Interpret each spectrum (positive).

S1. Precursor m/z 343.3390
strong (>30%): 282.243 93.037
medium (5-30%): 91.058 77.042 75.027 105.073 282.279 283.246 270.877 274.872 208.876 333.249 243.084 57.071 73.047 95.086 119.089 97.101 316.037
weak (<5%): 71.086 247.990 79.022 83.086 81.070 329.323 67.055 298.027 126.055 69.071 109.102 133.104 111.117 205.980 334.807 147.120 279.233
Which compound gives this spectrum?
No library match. No confident formula. Small ions: 97.101 C7H13+, 95.086 C7H11+. Retention 42.1 min.

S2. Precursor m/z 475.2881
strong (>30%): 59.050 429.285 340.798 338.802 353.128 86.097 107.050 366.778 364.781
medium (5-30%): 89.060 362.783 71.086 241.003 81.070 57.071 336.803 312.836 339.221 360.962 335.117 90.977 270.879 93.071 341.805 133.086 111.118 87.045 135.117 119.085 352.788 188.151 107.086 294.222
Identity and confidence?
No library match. No confident formula. Losses from the precursor: CH2O2 to 429.285. Small ions: 135.117 C10H15+, 133.086 C6H13O3+, 111.118 C8H15+, 107.086 C8H11+, 107.050 C7H7O+, 89.060 C4H9O2+, 87.045 C4H7O2+, 86.097 C5H12N+, 81.070 C6H9+, 71.086 C5H11+, 57.071 C4H9+. Possible markers: 89.060 (polyethylene glycol unit), 86.097 (leucine or isoleucine immonium). Retention 42.1 min.

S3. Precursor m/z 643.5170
strong (>30%): 500.483 [C34H62NO+] 262.253 [C18H32N+]
medium (5-30%): 518.493 280.264 [C18H34NO+] 501.487 81.070 [C6H9+] 95.086 [C7H11+] 270.979 109.102 [C8H13+]
weak (<5%): 83.086 [C6H11+] 256.264 [C16H34NO+] 67.055 [C5H7+] 263.257 519.499 69.071 59.050 583.396 126.031 121.101 133.101 245.227 182.964 123.117 288.989 97.102 89.060 228.969 91.055 105.070 119.086
What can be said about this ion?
[M+H]+ of C36H71N2O5P; a weak lead is CCCCCCCCCC=CCCC=CC(O)C(COP(=O)(O)CCN)NC(=O)CCCCCCCCCCCCCCC or something close to it. Confidence 0.52. Retention 42.1 min.
Candidates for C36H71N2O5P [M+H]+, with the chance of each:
- CCCCCCCCCC=CCCC=CC(O)C(COP(=O)(O)CCN)NC(=O)CCCCCCCCCCCCCCC, p=0.38
- not listed, p=0.62

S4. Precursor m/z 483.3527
strong (>30%): 59.050 [C3H7O+]
medium (5-30%): 117.091 [C6H13O2+] 101.060 [C5H9O2+] 89.060 [C4H9O2+] 57.034 [C3H5O+] 311.258 90.977
weak (<5%): 133.086 [C6H13O3+] 104.107 57.071 [C4H9+] 115.076 71.086 157.083
Best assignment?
Likely PPG (8), CC(O)COC(C)COC(C)COC(C)COC(C)COC(C)COC(C)COC(C)CO or a close isomer (C24H50O9, [M+H]+). Likely class: Organooxygen compounds. Confidence 0.89. Retention 42.1 min.
Candidates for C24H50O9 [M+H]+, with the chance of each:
- PPG (8), CC(O)COC(C)COC(C)COC(C)COC(C)COC(C)COC(C)COC(C)CO, p=0.21
- CC(O)COC(C)COC(C)COC(C)COCC(C)OCC(C)OCC(C)OCC(C)O, p=0.12
- not listed, p=0.67

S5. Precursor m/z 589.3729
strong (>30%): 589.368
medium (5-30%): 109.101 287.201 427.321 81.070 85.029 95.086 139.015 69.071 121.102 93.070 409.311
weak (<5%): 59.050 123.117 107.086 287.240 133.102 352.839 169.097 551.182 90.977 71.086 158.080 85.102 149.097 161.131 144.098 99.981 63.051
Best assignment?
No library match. No confident formula. Losses from the precursor: C6H10O5 to 427.321, C6H12O6 to 409.311. Small ions: 149.097 C10H13O+, 133.102 C10H13+, 123.117 C9H15+, 121.102 C9H13+, 109.101 C8H13+, 107.086 C8H11+, 95.086 C7H11+, 93.070 C7H9+, 85.102 C6H13+, 85.029 C4H5O2+, 81.070 C6H9+, 69.071 C5H9+. Retention 42.1 min.

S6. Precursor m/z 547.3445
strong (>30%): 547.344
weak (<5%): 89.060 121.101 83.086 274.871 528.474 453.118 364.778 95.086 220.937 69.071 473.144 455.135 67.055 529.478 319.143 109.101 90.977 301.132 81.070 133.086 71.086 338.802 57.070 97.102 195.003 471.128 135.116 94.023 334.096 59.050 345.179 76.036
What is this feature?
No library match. No confident formula. Small ions: 121.101 C9H13+, 109.101 C8H13+, 97.102 C7H13+, 95.086 C7H11+, 89.060 C4H9O2+, 83.086 C6H11+, 81.070 C6H9+, 71.086 C5H11+, 69.071 C5H9+, 67.055 C5H7+, 59.050 C3H7O+, 57.070 C4H9+. Possible markers: 89.060 (polyethylene glycol unit). Retention 42.1 min.

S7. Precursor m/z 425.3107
strong (>30%): 59.050 [C3H7O+]
medium (5-30%): 117.091 [C6H13O2+] 101.060 [C5H9O2+] 411.259 57.034 [C3H5O+] 365.194
weak (<5%): 266.248 57.071 [C4H9+] 89.060 71.086 212.906 256.895 115.075 230.916 274.905 144.998 95.086 99.081 364.779 175.133 69.070
Which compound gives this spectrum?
Likely PPG (7), CC(O)COC(C)COC(C)COC(C)COC(C)COC(C)COC(C)CO or a close isomer (C21H44O8, [M+H]+). Likely class: Organooxygen compounds. Confidence 0.84. Retention 42.1 min.
Candidates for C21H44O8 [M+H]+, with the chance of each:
- PPG (7), CC(O)COC(C)COC(C)COC(C)COC(C)COC(C)COC(C)CO, p=0.33
- CC(O)COCC(C)OCC(C)OCC(C)OCC(C)OCC(C)OCC(C)O, p=0.06
- not listed, p=0.61

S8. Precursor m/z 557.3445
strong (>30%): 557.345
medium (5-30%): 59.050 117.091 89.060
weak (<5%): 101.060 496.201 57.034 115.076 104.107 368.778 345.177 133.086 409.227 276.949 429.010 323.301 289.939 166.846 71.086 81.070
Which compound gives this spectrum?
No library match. No confident formula. Small ions: 117.091 C6H13O2+, 115.076 C6H11O2+, 104.107 C5H14NO+, 101.060 C5H9O2+, 89.060 C4H9O2+, 81.070 C6H9+, 71.086 C5H11+, 59.050 C3H7O+. Possible markers: 89.060 (polyethylene glycol unit). Retention 42.1 min.

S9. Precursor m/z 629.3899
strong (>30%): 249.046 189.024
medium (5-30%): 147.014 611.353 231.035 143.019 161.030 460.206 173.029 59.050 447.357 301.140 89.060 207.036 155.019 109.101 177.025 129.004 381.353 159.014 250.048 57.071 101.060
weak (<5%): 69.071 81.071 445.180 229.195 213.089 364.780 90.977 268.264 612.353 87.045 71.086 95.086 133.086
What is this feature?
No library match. No confident formula. Small ions: 109.101 C8H13+, 101.060 C5H9O2+, 89.060 C4H9O2+. Retention 42.1 min.

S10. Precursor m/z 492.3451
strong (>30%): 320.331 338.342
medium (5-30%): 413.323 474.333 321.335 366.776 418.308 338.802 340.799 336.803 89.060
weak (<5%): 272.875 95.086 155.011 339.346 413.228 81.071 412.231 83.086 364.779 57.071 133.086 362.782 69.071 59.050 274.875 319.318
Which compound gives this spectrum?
Composition C25H51NO6P+; not identified further. Retention 42.1 min.

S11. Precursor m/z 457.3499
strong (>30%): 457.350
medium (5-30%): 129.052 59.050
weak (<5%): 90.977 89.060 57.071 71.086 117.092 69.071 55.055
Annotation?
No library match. No confident formula. Small ions: 117.092 C6H13O2+, 89.060 C4H9O2+, 71.086 C5H11+, 69.071 C5H9+, 55.055 C4H7+. Possible markers: 89.060 (polyethylene glycol unit). Retention 42.1 min.

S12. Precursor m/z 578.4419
strong (>30%): 381.351 229.195 [C17H25+] 85.029 [C4H5O2+] 109.102 [C8H13+] 145.050 [C6H9O4+] 217.195 [C16H25+]
medium (5-30%): 163.060 [C6H11O5+] 285.258 [C21H33+] 95.086 [C7H11+] 203.180 [C15H23+] 299.273 97.102 [C7H13+] 81.070 [C6H9+] 127.039 [C6H7O3+] 149.132 [C11H17+] 123.117 [C9H15+] 257.226 [C19H29+] 243.211 135.117 [C10H15+] 382.355 121.101 [C9H13+] 147.117 [C11H15+] 231.210 175.148 [C13H19+] 161.133 [C12H17+] 137.133 [C10H17+] 271.242 177.164 [C13H21+] 215.180 [C16H23+] 69.070 [C5H9+] 189.163 [C14H21+] 163.148 [C12H19+] 133.101 [C10H13+] 311.273 201.165 [C15H21+] 97.029 [C5H5O2+]
Best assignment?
Ion C34H60NO6+, likely [M+NH4]+ of C34H56O6; structure open. Confidence 0.99. Retention 42.1 min.

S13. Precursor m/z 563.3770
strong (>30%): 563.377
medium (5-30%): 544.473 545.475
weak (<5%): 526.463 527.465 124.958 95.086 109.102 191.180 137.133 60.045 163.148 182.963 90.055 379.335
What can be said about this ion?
Composition C27H56NaO10+; not identified further. Another ion of the same compound would help confirm this. Retention 42.1 min.

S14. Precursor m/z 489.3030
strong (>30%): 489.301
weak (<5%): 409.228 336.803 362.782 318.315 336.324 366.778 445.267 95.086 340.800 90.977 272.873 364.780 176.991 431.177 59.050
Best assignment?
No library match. No confident formula. Small ions: 95.086 C7H11+, 59.050 C3H7O+. Retention 42.1 min.

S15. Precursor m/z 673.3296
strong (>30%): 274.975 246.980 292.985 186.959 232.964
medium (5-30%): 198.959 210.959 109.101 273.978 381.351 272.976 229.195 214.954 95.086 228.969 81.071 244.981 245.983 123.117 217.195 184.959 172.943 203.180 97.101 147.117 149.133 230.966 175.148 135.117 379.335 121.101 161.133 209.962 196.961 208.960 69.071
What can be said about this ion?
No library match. No confident formula. Small ions: 161.133 C12H17+, 149.133 C11H17+, 147.117 C11H15+, 135.117 C10H15+, 123.117 C9H15+, 121.101 C9H13+, 109.101 C8H13+, 97.101 C7H13+, 95.086 C7H11+, 81.071 C6H9+, 69.071 C5H9+. Retention 42.1 min.

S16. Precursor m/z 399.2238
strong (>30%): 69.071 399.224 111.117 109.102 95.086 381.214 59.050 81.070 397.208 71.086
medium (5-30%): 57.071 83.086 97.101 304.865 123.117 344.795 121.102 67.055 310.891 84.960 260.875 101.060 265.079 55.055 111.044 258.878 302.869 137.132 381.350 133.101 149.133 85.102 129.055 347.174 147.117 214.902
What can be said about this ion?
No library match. Ranked ion formulas (unconfirmed): C18H31N4O6+ (score 0.53, explains 71%); C17H35O10+ (score 0.46, explains 76%). The first would be C18H30N4O6 as [M+H]+. Under C18H31N4O6+: fragment formulas: 381.214 C18H29N4O5+, 149.133 C11H17+, 147.117 C11H15+, 137.132 C10H17+, 133.101 C10H13+, 129.055 C6H9O3+, 123.117 C9H15+, 121.102 C9H13+, 111.117 C8H15+, 111.044 C6H7O2+, 109.102 C8H13+, 101.060 C5H9O2+, 97.101 C7H13+, 95.086 C7H11+, 85.102 C6H13+, 83.086 C6H11+, 81.070 C6H9+, 71.086 C5H11+, 69.071 C5H9+, 67.055 C5H7+, 59.050 C3H7O+, 57.071 C4H9+, 55.055 C4H7+. Losses from the precursor: H2O to 381.214. Retention 42.2 min.

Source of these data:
Sample origin: Bathymodiolus childressi
Instrument: Q Exactive
Preparation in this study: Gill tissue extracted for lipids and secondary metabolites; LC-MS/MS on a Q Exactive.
Run details: material: gill tissue
Data set: Bathymodiolus comp
